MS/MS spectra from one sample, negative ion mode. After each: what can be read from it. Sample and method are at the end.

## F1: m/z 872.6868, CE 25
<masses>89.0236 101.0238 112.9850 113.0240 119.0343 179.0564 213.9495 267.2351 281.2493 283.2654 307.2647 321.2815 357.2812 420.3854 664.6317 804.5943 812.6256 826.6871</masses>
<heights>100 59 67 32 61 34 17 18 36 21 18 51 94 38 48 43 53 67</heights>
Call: Best ion formula, uncertain: C49H94NO11-. Retention 752 s.

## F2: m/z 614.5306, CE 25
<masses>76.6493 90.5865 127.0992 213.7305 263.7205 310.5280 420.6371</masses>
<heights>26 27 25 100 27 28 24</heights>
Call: The ion is C37H73ClNO3-. This ion alone may not settle the call. Much of the strong signal is not assigned to this ion. Retention 751 s.

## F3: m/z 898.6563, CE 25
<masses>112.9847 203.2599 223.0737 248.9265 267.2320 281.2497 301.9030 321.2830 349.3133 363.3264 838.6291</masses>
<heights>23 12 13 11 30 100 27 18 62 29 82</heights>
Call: The ion is C50H93NO10P-. A better scan would help confirm this. Retention 744 s.

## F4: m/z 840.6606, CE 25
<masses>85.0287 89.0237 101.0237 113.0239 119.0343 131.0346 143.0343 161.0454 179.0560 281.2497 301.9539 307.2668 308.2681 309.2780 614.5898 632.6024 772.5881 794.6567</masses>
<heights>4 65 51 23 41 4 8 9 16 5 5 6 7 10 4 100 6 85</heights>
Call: The ion is C48H90NO10-. Retention 751 s.

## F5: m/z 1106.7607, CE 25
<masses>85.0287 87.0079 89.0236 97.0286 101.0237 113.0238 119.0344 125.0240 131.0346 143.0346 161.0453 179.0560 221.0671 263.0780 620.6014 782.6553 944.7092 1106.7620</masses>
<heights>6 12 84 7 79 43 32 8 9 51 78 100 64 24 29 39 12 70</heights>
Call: [M-H]- of C58H109NO18; a weak lead is CCCCCCCCCCCCCC=CC(O)C(COC1OC(COC2OC(CO)C(OC3OC(CO)C(O)C(O)C3O)C(O)C2O)C(O)C(O)C1O)NC(=O)CCCCCCCCCCCCCCCCCCCCC or something close to it. Retention 746 s.
Peak formulas, by exact mass: 125.0240 = C6H5O3- | 131.0346 = C5H7O4- | 143.0346 = C6H7O4- | 161.0453 = C6H9O5- | 179.0560 = C6H11O6- | 221.0671 = C8H13O7- | 263.0780 = C10H15O8- | 620.6014 = C40H78NO3- | 782.6553 = C46H88NO8- | 944.7092 = C52H98NO13- (loss of C6H10O5) | 1106.7620 = precursor

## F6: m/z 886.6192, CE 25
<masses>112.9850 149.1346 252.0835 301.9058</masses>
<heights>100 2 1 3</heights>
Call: The ion is C46H90NNaO11P-. This ion alone may not settle the call. Retention 746 s.

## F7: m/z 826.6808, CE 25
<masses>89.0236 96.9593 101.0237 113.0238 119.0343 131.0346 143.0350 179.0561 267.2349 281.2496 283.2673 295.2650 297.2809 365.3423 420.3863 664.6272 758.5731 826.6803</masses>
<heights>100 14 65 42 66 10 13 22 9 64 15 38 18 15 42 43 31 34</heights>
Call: The ion is C48H92NO9-. Retention 755 s.

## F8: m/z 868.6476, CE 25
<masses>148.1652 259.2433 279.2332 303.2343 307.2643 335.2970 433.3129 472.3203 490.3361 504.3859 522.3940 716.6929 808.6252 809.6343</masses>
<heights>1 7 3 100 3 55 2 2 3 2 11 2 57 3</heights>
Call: C49H91NO9P-; most likely C48H90NO7P as [M+HCOO]-. No structure assigned. Class: Glycerophospholipids. Retention 748 s.
Peak formulas, by exact mass: 259.2433 = C19H31- | 303.2343 = C20H31O2- | 335.2970 = C22H39O2- | 522.3940 = C27H57NO6P- | 808.6252 = C47H87NO7P- (loss of C2H4O2)

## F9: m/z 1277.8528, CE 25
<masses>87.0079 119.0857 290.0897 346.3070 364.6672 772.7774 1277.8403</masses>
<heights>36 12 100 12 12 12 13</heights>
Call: C66H121N2O21-; most likely C66H122N2O21 as [M-H]-. No structure assigned. Retention 751 s.
Peak formulas, by exact mass: 290.0897 = C11H16NO8- | 1277.8403 = precursor
Candidates for C66H122N2O21 [M-H]-, with the chance of each: GM3 d20:1/23:0, CCCCCCCCCCCCCCCC=CC(O)C(COC1OC(CO)C(OC2OC(CO)C(O)C(OC3(C(=O)O)CC(O)C(NC(C)=O)C(C(O)C(O)CO)O3)C2O)C(O)C1O)NC(=O)CCCCCCCCCCCCCCCCCCCCCC (0.30) | CCCCCCCCCCCCCC=CC(O)C(COC1OC(CO)C(OC2OC(CO)C(O)C(OC3(C(=O)O)CC(O)C(NC(C)=O)C(C(O)C(O)CO)O3)C2O)C(O)C1O)NC(=O)CCCCCCCCCCCCCCCCCCCCCCCC (0.11) | other (0.59)

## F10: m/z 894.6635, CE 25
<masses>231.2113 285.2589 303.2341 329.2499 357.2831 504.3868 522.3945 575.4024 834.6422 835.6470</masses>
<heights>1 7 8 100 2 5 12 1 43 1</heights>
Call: A weak lead: PC O-42:5, C50H92NO7P, [M+HCOO]-. Retention 748 s.
Peak formulas, by exact mass: 285.2589 = C21H33- | 303.2341 = C20H31O2- | 329.2499 = C22H33O2- | 522.3945 = C27H57NO6P- | 834.6422 = C49H89NO7P- (loss of C2H4O2)

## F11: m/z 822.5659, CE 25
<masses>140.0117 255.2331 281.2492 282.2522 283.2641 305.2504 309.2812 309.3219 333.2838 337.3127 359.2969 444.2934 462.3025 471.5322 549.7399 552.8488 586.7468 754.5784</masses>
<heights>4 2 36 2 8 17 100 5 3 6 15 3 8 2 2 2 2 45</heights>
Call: A weak lead: PE O-38:3, C43H82NO7P, [M-H+HCOONa]-. This ion alone may not settle the call. Retention 753 s.
Peak formulas, by exact mass: 281.2492 = C18H33O2- | 305.2504 = C20H33O2- | 309.2812 = C20H37O2- | 337.3127 = C22H41O2- | 359.2969 = C24H39O2- | 754.5784 = C43H81NO7P- (loss of CHNaO2)

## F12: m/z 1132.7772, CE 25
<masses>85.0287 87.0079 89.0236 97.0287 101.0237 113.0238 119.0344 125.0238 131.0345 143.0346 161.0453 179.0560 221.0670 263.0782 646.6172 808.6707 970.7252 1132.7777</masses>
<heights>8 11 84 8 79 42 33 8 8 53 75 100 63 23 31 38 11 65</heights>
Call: C60H110NO18-; most likely C60H111NO18 as [M-H]-. No structure assigned. Class: Sphingolipids. Retention 745 s.
Peak formulas, by exact mass: 131.0345 = C5H7O4- | 143.0346 = C6H7O4- | 161.0453 = C6H9O5- | 179.0560 = C6H11O6- | 221.0670 = C8H13O7- | 263.0782 = C10H15O8- | 646.6172 = C42H80NO3- | 808.6707 = C48H90NO8- | 970.7252 = C54H100NO13- (loss of C6H10O5) | 1132.7777 = precursor
Candidates for C60H111NO18 [M-H]-, with the chance of each: CCCCCCCCC=CCCCCCCCCCCCCCC(=O)NC(COC1OC(CO)C(OC2OC(CO)C(OC3OC(CO)C(O)C(O)C3O)C(O)C2O)C(O)C1O)C(O)C=CCCCCCCCCCCCCC (0.13) | iGb3Cer d18:1/24:1, CCCCCCCCC=CCCCCCCCCCCCCCC(=O)NC(COC1OC(CO)C(OC2OC(CO)C(O)C(OC3OC(CO)C(O)C(O)C3O)C2O)C(O)C1O)C(O)C=CCCCCCCCCCCCCC (0.04) | other (0.83)

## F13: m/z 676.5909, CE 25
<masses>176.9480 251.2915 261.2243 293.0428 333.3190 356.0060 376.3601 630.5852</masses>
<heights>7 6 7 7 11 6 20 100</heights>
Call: Best ion formula, uncertain: C42H78NO5-. A better scan would help confirm this. Retention 756 s.
Peak formulas, by exact mass: 376.3601 = C25H46NO- | 630.5852 = C41H76NO3- (loss of CH2O2)

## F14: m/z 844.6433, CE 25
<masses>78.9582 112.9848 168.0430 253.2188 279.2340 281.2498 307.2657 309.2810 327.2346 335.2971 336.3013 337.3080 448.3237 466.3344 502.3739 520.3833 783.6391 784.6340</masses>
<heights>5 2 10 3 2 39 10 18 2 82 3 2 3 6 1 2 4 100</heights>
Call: The ion is C47H91NO9P-. Class: Glycerophospholipids. Retention 751 s.
Peak formulas, by exact mass: 168.0430 = C4H11NO4P- | 281.2498 = C18H33O2- | 307.2657 = C20H35O2- | 309.2810 = C20H37O2- | 335.2971 = C22H39O2-

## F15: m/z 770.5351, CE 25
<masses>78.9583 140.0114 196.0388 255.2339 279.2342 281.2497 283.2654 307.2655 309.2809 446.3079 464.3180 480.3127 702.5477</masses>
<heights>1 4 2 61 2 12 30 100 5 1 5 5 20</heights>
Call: Probably PE O-34:1, C39H78NO7P, as [M-H+HCOONa]-. This ion alone may not settle the call. The spectrum may be mixed. Retention 751 s.
Peak formulas, by exact mass: 255.2339 = C16H31O2- | 281.2497 = C18H33O2- | 283.2654 = C18H35O2- | 307.2655 = C20H35O2- | 309.2809 = C20H37O2- | 702.5477 = C39H77NO7P- (loss of CHNaO2)

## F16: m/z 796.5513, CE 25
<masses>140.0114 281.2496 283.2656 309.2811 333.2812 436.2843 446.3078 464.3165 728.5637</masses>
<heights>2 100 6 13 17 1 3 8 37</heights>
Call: Probably PE O-36:2, C41H80NO7P, as [M-H+HCOONa]-. This ion alone may not settle the call. Retention 756 s.
Peak formulas, by exact mass: 281.2496 = C18H33O2- | 283.2656 = C18H35O2- | 309.2811 = C20H37O2- | 333.2812 = C22H37O2- | 464.3165 = C23H47NO6P- | 728.5637 = C41H79NO7P- (loss of CHNaO2)

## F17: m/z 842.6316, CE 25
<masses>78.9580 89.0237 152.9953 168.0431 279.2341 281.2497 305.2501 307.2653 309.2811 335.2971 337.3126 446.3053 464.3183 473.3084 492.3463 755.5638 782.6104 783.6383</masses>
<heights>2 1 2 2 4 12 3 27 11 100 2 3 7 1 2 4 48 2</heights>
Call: A weak lead: PC O-38:3, C46H88NO7P, [M+HCOO]-. Retention 745 s.
Peak formulas, by exact mass: 281.2497 = C18H33O2- | 307.2653 = C20H35O2- | 309.2811 = C20H37O2- | 335.2971 = C22H39O2- | 782.6104 = C45H85NO7P- (loss of C2H4O2)

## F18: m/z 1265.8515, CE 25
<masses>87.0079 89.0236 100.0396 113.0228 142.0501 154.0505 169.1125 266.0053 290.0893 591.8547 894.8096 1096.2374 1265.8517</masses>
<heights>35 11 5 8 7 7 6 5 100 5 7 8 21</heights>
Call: [M-H]- of C65H122N2O21; a weak lead is GM3 d20:0/22:0, CCCCCCCCCCCCCCCCCCCCCC(=O)NC(COC1OC(CO)C(OC2OC(CO)C(O)C(OC3(C(=O)O)CC(O)C(NC(C)=O)C(C(O)C(O)CO)O3)C2O)C(O)C1O)C(O)CCCCCCCCCCCCCCCCC or something close to it. Retention 750 s.
Peak formulas, by exact mass: 154.0505 = C7H8NO3- | 290.0893 = C11H16NO8- | 894.8096 = C62H104NO2- | 1265.8517 = precursor
Candidates for C65H122N2O21 [M-H]-, with the chance of each: GM3 d18:0/24:0, CCCCCCCCCCCCCCCCCCCCCCCC(=O)NC(COC1OC(CO)C(OC2OC(CO)C(O)C(OC3(C(=O)O)CC(O)C(NC(C)=O)C(C(O)C(O)CO)O3)C2O)C(O)C1O)C(O)CCCCCCCCCCCCCCC (0.16) | GM3 d20:0/22:0, CCCCCCCCCCCCCCCCCCCCCC(=O)NC(COC1OC(CO)C(OC2OC(CO)C(O)C(OC3(C(=O)O)CC(O)C(NC(C)=O)C(C(O)C(O)CO)O3)C2O)C(O)C1O)C(O)CCCCCCCCCCCCCCCCC (0.11) | CCCCCCCCCCCCCCCCCCCCCCCCCCCC(=O)NC(COC1OC(CO)C(OC2OC(CO)C(O)C(OC3(C(=O)O)CC(O)C(NC(C)=O)C(C(O)C(O)CO)O3)C2O)C(O)C1O)C(O)CCCCCCCCCCC (0.04) | CCCCCCCCCCCCCCCCCCCCCCCCCC(O)C(COC1OC(CO)C(OC2OC(CO)C(O)C(OC3(C(=O)O)CC(O)C(NC(C)=O)C(C(O)C(O)CO)O3)C2O)C(O)C1O)NC(=O)CCCCCCCCCCCCC (0.04) | CCCCCCCCCCCCCCCCCCCCC(O)C(COC1OC(CO)C(OC2OC(CO)C(O)C(OC3(C(=O)O)CC(O)C(NC(C)=O)C(C(O)C(O)CO)O3)C2O)C(O)C1O)NC(=O)CCCCCCCCCCCCCCCCCC (0.03) | other (0.62)

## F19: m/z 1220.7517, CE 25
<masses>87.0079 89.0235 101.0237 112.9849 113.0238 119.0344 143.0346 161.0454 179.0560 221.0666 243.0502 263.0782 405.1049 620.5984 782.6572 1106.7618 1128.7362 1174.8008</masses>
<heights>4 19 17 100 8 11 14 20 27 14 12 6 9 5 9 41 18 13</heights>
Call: Best ion formula, uncertain: C60H109F3NO20-. This ion alone may not settle the call. Retention 748 s.

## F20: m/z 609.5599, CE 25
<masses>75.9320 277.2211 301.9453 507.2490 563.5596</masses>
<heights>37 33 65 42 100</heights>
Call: Best ion formula, uncertain: C37H73N2O4-. Much of the strong signal is not assigned to this ion. Retention 744 s.

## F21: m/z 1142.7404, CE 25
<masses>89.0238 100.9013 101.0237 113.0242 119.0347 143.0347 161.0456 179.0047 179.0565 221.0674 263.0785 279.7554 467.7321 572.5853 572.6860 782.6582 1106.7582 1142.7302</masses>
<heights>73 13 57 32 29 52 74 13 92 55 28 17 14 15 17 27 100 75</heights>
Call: [M+Cl]- of C58H109NO18; a weak lead is CCCCCCCCCCCCCC=CC(O)C(COC1OC(COC2OC(CO)C(OC3OC(CO)C(O)C(O)C3O)C(O)C2O)C(O)C(O)C1O)NC(=O)CCCCCCCCCCCCCCCCCCCCC or something close to it. Retention 747 s.
Peak formulas, by exact mass: 89.0238 = C3H5O3- | 113.0242 = C5H5O3- | 119.0347 = C4H7O4- | 143.0347 = C6H7O4- | 161.0456 = C6H9O5- | 179.0565 = C6H11O6- | 221.0674 = C8H13O7- | 263.0785 = C10H15O8- | 1106.7582 = C58H108NO18- (loss of HCl) | 1142.7302 = precursor
Candidates for C58H109NO18 [M+Cl]-, with the chance of each: CCCCCCCCCCCCCC=CC(O)C(COC1OC(CO)C(OC2OC(CO)C(OC3OC(CO)C(O)C(O)C3O)C(O)C2O)C(O)C1O)NC(=O)CCCCCCCCCCCCCCCCCCCCC (0.06) | CCCCCCCCCCCCCC=CC(O)C(COC1OC(COC2OC(CO)C(OC3OC(CO)C(O)C(O)C3O)C(O)C2O)C(O)C(O)C1O)NC(=O)CCCCCCCCCCCCCCCCCCCCC (0.05) | other (0.89)

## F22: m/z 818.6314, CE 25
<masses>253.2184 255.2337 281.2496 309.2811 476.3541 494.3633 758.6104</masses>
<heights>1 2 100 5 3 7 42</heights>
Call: A weak lead: PC O-36:1, C44H88NO7P, [M+HCOO]-. Retention 747 s.
Peak formulas, by exact mass: 281.2496 = C18H33O2- | 309.2811 = C20H37O2- | 494.3633 = C25H53NO6P- | 758.6104 = C43H85NO7P- (loss of C2H4O2)

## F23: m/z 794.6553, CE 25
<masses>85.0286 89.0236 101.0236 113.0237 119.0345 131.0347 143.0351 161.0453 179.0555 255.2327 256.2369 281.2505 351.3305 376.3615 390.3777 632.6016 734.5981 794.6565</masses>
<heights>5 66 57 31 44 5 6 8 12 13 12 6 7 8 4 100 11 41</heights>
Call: Lipid HexCer 41:2;O2 (C47H89NO8, [M-H]-); chains and positions are not fixed. Retention 753 s.

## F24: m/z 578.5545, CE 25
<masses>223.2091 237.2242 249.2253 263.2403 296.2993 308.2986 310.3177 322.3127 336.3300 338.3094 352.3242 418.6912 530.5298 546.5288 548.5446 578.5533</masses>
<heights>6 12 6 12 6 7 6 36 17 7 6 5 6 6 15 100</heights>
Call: C37H72NO3-; most likely C37H73NO3 as [M-H]-. No structure assigned. Retention 751 s.

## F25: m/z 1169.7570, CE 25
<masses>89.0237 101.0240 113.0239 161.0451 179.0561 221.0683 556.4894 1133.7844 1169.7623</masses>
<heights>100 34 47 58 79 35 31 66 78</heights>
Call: Best ion formula, uncertain: C60H111ClNO18-. The selected precursor is its M+1 isotope peak. Retention 749 s.

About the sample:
Sample origin: Homo sapiens
MS platform: ABI Sciex 6600 TripleTOF
Strain: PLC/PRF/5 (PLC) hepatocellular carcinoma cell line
Genotype: wild type
Material: Cultured cells
Sample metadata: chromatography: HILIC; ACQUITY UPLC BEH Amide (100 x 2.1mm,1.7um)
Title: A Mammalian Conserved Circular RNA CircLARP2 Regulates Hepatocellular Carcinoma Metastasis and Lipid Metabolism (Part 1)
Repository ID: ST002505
